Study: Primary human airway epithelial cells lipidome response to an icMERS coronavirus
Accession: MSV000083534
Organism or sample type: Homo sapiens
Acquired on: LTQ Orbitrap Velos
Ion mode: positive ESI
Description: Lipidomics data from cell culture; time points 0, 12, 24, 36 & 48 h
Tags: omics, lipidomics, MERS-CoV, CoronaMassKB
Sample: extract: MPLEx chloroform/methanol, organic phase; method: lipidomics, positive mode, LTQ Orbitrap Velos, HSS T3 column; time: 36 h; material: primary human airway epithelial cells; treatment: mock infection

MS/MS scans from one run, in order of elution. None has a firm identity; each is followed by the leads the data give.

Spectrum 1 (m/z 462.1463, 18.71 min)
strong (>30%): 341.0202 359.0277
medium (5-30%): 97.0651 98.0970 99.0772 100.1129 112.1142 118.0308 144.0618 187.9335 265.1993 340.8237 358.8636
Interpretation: By mass alone: 98.0970 C6H12N+, 97.0651 C6H9O+. No formula scored well. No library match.

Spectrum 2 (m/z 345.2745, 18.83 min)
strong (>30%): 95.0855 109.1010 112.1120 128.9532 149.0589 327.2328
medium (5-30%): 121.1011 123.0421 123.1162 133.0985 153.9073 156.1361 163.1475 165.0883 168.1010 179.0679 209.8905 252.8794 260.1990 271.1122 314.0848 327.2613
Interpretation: Tentative composition C21H38NaO2+. Another ion of the same compound would help confirm this.

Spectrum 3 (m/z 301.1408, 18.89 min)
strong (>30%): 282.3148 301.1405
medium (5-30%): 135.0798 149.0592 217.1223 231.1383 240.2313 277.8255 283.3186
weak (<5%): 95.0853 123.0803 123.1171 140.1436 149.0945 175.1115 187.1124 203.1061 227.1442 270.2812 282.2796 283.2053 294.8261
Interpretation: By mass alone: 140.1436 C9H18N+, 123.1171 C9H15+, 123.0803 C8H11O+, 95.0853 C7H11+. No formula scored well. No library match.

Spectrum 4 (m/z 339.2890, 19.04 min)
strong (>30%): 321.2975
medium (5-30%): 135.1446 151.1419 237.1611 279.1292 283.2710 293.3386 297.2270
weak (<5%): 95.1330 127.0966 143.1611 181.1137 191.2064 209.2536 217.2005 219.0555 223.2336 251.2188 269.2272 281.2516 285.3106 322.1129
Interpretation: Ion formula C21H39O3+; adduct and structure open. This scan alone may not settle the call. Some main peaks are unassigned, so the spectrum may be mixed.

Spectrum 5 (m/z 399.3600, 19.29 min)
strong (>30%): 199.0724 296.2940 [C19H38NO+]
medium (5-30%): 98.9839 101.0959 [C6H13O+] 111.0441 [C6H7O2+] 143.0099 213.0536 299.1606
weak (<5%): 101.0594 124.9991 129.0538 139.0732 149.0589 255.1554
Interpretation: Likely pendecamaine, CCCCCCCCCCCCCCCC(=O)NCCC[N+](C)(C)CC(=O)[O-] or a close isomer (C23H46N2O3, [M+H]+). Likely class: Carboxylic acids and derivatives.
Ranked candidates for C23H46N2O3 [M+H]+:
pendecamaine, CCCCCCCCCCCCCCCC(=O)NCCC[N+](C)(C)CC(=O)[O-] (0.80)
something else (0.20)

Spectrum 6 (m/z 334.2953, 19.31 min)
strong (>30%): 95.0854 [C7H11+] 109.1005 [C8H13+] 113.0594 [C6H9O2+] 128.9530 131.0696 [C6H11O3+] 317.2848
medium (5-30%): 97.0641 [C6H9O+] 111.1170 [C8H15+] 223.1710 244.1030 267.0671 298.8836 316.2242
Interpretation: Tentative composition C18H40NO4+. The call may need more than this one scan.
Ranked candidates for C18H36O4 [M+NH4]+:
9,10-Dihydroxystearic acid, CCCCCCCCC(O)C(O)CCCCCCCC(=O)O (0.40)
something else (0.60)

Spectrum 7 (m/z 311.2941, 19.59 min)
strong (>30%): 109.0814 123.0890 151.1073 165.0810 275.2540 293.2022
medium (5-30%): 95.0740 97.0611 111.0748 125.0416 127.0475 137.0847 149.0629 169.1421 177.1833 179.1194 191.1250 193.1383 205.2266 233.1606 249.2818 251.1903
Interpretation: Tentative composition C20H39O2+. Some main peaks are unassigned, so the spectrum may be mixed.

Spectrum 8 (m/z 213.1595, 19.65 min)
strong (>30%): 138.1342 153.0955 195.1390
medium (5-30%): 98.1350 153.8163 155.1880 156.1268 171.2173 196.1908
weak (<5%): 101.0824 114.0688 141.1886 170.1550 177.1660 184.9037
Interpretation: Ion formula C11H21N2O2+; adduct and structure open. This scan alone may not settle the call. Some main peaks are unassigned, so the spectrum may be mixed.
